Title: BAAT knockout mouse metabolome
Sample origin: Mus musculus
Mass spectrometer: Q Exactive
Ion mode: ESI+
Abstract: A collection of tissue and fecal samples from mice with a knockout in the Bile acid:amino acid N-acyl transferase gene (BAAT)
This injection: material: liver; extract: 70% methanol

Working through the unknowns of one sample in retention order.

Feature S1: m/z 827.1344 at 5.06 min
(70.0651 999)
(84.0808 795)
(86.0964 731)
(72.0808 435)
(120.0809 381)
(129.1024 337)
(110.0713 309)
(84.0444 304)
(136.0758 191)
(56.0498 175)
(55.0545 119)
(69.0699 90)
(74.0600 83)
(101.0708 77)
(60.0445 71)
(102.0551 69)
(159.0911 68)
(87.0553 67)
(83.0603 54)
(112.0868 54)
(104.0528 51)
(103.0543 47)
Small ions: 110.0713 C5H8N3+, 86.0964 C5H12N+, 84.0808 C5H10N+, 72.0808 C4H10N+, 70.0651 C4H8N+. Commonly read as 110.0713 (histidine immonium), 86.0964 (leucine or isoleucine immonium), 84.0808 (lysine or pipecolate immonium), though other structures fit. Formula: undetermined. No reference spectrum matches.

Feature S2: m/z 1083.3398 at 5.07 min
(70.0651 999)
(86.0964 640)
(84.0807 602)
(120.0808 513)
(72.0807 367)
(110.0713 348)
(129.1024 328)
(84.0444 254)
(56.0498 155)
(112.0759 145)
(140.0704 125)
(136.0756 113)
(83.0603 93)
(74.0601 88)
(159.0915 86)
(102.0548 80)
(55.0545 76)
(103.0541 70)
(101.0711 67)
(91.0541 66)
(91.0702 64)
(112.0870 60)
Small ions: 110.0713 C5H8N3+, 86.0964 C5H12N+, 84.0807 C5H10N+, 72.0807 C4H10N+, 70.0651 C4H8N+. Commonly read as 110.0713 (histidine immonium), 86.0964 (leucine or isoleucine immonium), 84.0807 (lysine or pipecolate immonium), though other structures fit. Formula: undetermined. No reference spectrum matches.

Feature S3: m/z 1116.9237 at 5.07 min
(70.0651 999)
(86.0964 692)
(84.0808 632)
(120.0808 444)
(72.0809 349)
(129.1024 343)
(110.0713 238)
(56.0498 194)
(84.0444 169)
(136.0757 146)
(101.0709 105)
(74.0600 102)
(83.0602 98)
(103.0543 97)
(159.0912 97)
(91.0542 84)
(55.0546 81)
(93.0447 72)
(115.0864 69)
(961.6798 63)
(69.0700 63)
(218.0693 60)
Small ions: 110.0713 C5H8N3+, 86.0964 C5H12N+, 84.0808 C5H10N+, 72.0809 C4H10N+, 70.0651 C4H8N+. Commonly read as 110.0713 (histidine immonium), 86.0964 (leucine or isoleucine immonium), 84.0808 (lysine or pipecolate immonium), though other structures fit. Formula: undetermined. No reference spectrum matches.

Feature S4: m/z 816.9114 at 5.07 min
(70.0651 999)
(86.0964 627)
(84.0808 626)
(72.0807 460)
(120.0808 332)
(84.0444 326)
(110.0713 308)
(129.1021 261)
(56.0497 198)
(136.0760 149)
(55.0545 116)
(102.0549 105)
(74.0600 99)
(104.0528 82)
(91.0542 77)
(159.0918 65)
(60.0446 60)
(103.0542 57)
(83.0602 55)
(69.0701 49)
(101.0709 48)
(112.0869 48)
Small ions: 86.0964 C5H12N+, 84.0808 C5H10N+, 84.0444 C4H6NO+, 72.0807 C4H10N+, 70.0651 C4H8N+. Commonly read as 86.0964 (leucine or isoleucine immonium), 84.0808 (lysine or pipecolate immonium), 84.0444 (glutamate or glutamine fragment), though other structures fit. Formula: undetermined. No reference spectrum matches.

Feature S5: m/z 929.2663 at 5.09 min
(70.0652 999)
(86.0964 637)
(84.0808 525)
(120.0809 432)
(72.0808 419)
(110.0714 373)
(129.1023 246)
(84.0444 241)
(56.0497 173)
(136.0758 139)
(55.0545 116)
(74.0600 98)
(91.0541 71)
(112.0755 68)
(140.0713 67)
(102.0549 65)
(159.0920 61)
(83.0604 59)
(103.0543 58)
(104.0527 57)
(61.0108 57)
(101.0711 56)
Small ions: 110.0714 C5H8N3+, 86.0964 C5H12N+, 84.0808 C5H10N+, 72.0808 C4H10N+, 70.0652 C4H8N+. Commonly read as 110.0714 (histidine immonium), 86.0964 (leucine or isoleucine immonium), 84.0808 (lysine or pipecolate immonium), though other structures fit. Formula: undetermined. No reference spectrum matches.

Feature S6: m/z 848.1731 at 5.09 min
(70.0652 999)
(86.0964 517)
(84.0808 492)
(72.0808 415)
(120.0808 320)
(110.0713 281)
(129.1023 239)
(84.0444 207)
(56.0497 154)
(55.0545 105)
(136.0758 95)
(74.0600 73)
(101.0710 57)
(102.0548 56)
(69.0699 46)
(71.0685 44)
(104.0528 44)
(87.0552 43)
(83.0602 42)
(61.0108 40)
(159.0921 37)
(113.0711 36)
Small ions: 110.0713 C5H8N3+, 86.0964 C5H12N+, 84.0808 C5H10N+, 72.0808 C4H10N+, 70.0652 C4H8N+. Commonly read as 110.0713 (histidine immonium), 86.0964 (leucine or isoleucine immonium), 84.0808 (lysine or pipecolate immonium), though other structures fit. Formula: undetermined. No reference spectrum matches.

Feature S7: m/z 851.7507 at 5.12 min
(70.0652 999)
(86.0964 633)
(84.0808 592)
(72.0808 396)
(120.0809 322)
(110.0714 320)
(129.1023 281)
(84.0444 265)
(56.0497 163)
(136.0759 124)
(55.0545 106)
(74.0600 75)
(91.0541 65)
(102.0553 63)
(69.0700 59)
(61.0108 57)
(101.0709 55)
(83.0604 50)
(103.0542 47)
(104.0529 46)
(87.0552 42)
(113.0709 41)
Small ions: 110.0714 C5H8N3+, 86.0964 C5H12N+, 84.0808 C5H10N+, 72.0808 C4H10N+, 70.0652 C4H8N+. Commonly read as 110.0714 (histidine immonium), 86.0964 (leucine or isoleucine immonium), 84.0808 (lysine or pipecolate immonium), though other structures fit. Formula: undetermined. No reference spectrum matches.

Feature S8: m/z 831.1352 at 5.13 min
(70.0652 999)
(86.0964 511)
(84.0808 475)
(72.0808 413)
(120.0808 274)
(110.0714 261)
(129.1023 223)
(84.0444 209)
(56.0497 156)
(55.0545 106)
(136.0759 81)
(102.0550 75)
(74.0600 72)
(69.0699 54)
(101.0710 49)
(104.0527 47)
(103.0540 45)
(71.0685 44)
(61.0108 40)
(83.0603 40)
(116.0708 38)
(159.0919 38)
Small ions: 110.0714 C5H8N3+, 86.0964 C5H12N+, 84.0808 C5H10N+, 72.0808 C4H10N+, 70.0652 C4H8N+. Commonly read as 110.0714 (histidine immonium), 86.0964 (leucine or isoleucine immonium), 84.0808 (lysine or pipecolate immonium), though other structures fit. Formula: undetermined. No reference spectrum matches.

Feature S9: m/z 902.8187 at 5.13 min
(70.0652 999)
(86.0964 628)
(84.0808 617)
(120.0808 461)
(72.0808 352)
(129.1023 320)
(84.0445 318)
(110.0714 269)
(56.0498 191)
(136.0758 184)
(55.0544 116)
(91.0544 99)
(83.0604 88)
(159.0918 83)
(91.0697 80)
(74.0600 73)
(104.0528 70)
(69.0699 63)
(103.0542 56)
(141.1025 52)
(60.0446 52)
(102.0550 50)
Small ions: 86.0964 C5H12N+, 84.0808 C5H10N+, 84.0445 C4H6NO+, 72.0808 C4H10N+, 70.0652 C4H8N+. Commonly read as 86.0964 (leucine or isoleucine immonium), 84.0808 (lysine or pipecolate immonium), 84.0445 (glutamate or glutamine fragment), though other structures fit. Formula: undetermined. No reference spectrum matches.

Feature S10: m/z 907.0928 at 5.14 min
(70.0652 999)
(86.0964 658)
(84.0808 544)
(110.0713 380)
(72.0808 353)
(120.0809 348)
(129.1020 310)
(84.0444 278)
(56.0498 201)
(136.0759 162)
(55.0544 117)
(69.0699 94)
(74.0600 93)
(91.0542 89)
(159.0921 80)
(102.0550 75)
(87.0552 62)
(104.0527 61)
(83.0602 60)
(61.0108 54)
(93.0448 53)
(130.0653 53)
Small ions: 110.0713 C5H8N3+, 86.0964 C5H12N+, 84.0808 C5H10N+, 72.0808 C4H10N+, 70.0652 C4H8N+. Commonly read as 110.0713 (histidine immonium), 86.0964 (leucine or isoleucine immonium), 84.0808 (lysine or pipecolate immonium), though other structures fit. Formula: undetermined. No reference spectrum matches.

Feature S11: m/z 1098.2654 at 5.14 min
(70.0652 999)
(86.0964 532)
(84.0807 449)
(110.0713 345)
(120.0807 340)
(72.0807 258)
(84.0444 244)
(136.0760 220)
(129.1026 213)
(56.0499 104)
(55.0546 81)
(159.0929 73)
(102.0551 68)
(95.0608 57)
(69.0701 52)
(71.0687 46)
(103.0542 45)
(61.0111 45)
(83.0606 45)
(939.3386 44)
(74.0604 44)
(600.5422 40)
Small ions: 110.0713 C5H8N3+, 86.0964 C5H12N+, 84.0807 C5H10N+, 72.0807 C4H10N+, 70.0652 C4H8N+. Commonly read as 110.0713 (histidine immonium), 86.0964 (leucine or isoleucine immonium), 84.0807 (lysine or pipecolate immonium), though other structures fit. Formula: undetermined. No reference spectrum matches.

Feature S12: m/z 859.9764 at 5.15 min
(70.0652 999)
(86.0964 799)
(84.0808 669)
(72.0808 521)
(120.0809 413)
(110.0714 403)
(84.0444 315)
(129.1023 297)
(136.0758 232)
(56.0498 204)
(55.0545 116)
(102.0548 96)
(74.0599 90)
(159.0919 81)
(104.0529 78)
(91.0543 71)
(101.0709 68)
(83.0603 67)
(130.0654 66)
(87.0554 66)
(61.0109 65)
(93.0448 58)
Small ions: 110.0714 C5H8N3+, 86.0964 C5H12N+, 84.0808 C5H10N+, 72.0808 C4H10N+, 70.0652 C4H8N+. Commonly read as 110.0714 (histidine immonium), 86.0964 (leucine or isoleucine immonium), 84.0808 (lysine or pipecolate immonium), though other structures fit. Formula: undetermined. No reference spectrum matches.

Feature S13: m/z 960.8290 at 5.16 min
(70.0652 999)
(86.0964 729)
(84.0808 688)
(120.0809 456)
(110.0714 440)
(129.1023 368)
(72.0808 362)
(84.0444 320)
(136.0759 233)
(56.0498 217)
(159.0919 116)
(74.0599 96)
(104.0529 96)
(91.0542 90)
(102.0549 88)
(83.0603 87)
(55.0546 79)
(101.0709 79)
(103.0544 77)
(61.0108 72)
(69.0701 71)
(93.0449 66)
Small ions: 110.0714 C5H8N3+, 86.0964 C5H12N+, 84.0808 C5H10N+, 72.0808 C4H10N+, 70.0652 C4H8N+. Commonly read as 110.0714 (histidine immonium), 86.0964 (leucine or isoleucine immonium), 84.0808 (lysine or pipecolate immonium), though other structures fit. Formula: undetermined. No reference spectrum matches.

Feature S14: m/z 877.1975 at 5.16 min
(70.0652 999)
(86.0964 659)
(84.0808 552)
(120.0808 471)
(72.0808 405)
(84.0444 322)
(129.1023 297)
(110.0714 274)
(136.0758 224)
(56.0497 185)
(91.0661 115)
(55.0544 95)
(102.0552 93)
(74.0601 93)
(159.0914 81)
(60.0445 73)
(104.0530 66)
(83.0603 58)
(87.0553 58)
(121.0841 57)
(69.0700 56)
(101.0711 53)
Small ions: 86.0964 C5H12N+, 84.0808 C5H10N+, 84.0444 C4H6NO+, 72.0808 C4H10N+, 70.0652 C4H8N+. Commonly read as 86.0964 (leucine or isoleucine immonium), 84.0808 (lysine or pipecolate immonium), 84.0444 (glutamate or glutamine fragment), though other structures fit. Formula: undetermined. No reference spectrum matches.

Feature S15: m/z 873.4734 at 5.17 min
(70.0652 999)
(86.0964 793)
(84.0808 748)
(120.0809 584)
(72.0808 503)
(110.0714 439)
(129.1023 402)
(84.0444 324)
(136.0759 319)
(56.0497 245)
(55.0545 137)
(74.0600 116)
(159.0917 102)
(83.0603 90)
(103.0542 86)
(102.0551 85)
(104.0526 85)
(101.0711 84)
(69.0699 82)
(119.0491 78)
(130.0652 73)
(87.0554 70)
Small ions: 110.0714 C5H8N3+, 86.0964 C5H12N+, 84.0808 C5H10N+, 72.0808 C4H10N+, 70.0652 C4H8N+. Commonly read as 110.0714 (histidine immonium), 86.0964 (leucine or isoleucine immonium), 84.0808 (lysine or pipecolate immonium), though other structures fit. Formula: undetermined. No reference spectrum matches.

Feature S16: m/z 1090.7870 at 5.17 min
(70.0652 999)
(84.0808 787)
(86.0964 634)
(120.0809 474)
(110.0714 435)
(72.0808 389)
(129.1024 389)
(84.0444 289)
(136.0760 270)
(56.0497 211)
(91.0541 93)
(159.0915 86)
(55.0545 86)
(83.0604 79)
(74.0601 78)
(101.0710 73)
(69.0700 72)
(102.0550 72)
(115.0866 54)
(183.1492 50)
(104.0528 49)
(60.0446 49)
Small ions: 110.0714 C5H8N3+, 86.0964 C5H12N+, 84.0808 C5H10N+, 72.0808 C4H10N+, 70.0652 C4H8N+. Commonly read as 110.0714 (histidine immonium), 86.0964 (leucine or isoleucine immonium), 84.0808 (lysine or pipecolate immonium), though other structures fit. Formula: undetermined. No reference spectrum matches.

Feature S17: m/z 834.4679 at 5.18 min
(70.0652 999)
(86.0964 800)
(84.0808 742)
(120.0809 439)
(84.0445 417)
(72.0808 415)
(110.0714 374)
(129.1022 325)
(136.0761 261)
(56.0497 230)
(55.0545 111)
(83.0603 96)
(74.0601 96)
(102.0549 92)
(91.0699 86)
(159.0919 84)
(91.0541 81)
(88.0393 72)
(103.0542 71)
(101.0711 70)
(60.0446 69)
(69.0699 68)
Small ions: 86.0964 C5H12N+, 84.0808 C5H10N+, 84.0445 C4H6NO+, 72.0808 C4H10N+, 70.0652 C4H8N+. Commonly read as 86.0964 (leucine or isoleucine immonium), 84.0808 (lysine or pipecolate immonium), 84.0445 (glutamate or glutamine fragment), though other structures fit. Formula: undetermined. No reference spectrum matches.

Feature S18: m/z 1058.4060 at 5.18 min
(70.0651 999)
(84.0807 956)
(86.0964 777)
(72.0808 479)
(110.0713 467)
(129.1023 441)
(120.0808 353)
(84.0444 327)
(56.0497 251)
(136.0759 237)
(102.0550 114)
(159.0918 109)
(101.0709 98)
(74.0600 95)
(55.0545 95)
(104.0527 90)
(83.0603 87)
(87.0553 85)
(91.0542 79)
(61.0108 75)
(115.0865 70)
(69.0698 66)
Small ions: 110.0713 C5H8N3+, 86.0964 C5H12N+, 84.0807 C5H10N+, 72.0808 C4H10N+, 70.0651 C4H8N+. Commonly read as 110.0713 (histidine immonium), 86.0964 (leucine or isoleucine immonium), 84.0807 (lysine or pipecolate immonium), though other structures fit. Formula: undetermined. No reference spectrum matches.

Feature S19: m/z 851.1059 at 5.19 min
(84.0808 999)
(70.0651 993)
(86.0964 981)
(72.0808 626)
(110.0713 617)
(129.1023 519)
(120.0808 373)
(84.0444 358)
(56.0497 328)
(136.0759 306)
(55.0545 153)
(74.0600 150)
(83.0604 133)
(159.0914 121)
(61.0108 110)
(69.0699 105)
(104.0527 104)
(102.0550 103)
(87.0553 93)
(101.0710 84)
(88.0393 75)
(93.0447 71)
Small ions: 110.0713 C5H8N3+, 86.0964 C5H12N+, 84.0808 C5H10N+, 72.0808 C4H10N+, 70.0651 C4H8N+. Commonly read as 110.0713 (histidine immonium), 86.0964 (leucine or isoleucine immonium), 84.0808 (lysine or pipecolate immonium), though other structures fit. Formula: undetermined. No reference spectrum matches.

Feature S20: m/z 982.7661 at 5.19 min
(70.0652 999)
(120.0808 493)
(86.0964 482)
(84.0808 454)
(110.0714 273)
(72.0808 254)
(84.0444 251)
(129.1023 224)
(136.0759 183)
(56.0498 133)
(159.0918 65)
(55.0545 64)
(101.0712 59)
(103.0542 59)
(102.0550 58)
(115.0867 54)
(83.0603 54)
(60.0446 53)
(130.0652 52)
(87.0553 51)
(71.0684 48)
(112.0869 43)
Small ions: 110.0714 C5H8N3+, 86.0964 C5H12N+, 84.0808 C5H10N+, 72.0808 C4H10N+, 70.0652 C4H8N+. Commonly read as 110.0714 (histidine immonium), 86.0964 (leucine or isoleucine immonium), 84.0808 (lysine or pipecolate immonium), though other structures fit. Formula: undetermined. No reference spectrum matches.

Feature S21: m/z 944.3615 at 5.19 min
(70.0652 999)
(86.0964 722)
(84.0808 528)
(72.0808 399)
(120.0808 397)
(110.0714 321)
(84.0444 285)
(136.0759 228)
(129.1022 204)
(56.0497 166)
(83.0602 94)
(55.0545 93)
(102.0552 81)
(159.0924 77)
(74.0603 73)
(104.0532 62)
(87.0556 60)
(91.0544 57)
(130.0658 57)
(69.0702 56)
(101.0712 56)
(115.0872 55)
Small ions: 110.0714 C5H8N3+, 86.0964 C5H12N+, 84.0808 C5H10N+, 72.0808 C4H10N+, 70.0652 C4H8N+. Commonly read as 110.0714 (histidine immonium), 86.0964 (leucine or isoleucine immonium), 84.0808 (lysine or pipecolate immonium), though other structures fit. Formula: undetermined. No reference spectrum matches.

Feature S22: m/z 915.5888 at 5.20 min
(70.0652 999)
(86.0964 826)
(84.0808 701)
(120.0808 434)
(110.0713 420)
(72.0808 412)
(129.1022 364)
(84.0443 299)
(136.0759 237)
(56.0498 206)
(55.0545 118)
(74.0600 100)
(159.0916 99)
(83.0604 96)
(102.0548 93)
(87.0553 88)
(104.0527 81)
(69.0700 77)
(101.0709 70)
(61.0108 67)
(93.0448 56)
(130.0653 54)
Small ions: 110.0713 C5H8N3+, 86.0964 C5H12N+, 84.0808 C5H10N+, 72.0808 C4H10N+, 70.0652 C4H8N+. Commonly read as 110.0713 (histidine immonium), 86.0964 (leucine or isoleucine immonium), 84.0808 (lysine or pipecolate immonium), though other structures fit. Formula: undetermined. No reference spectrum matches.
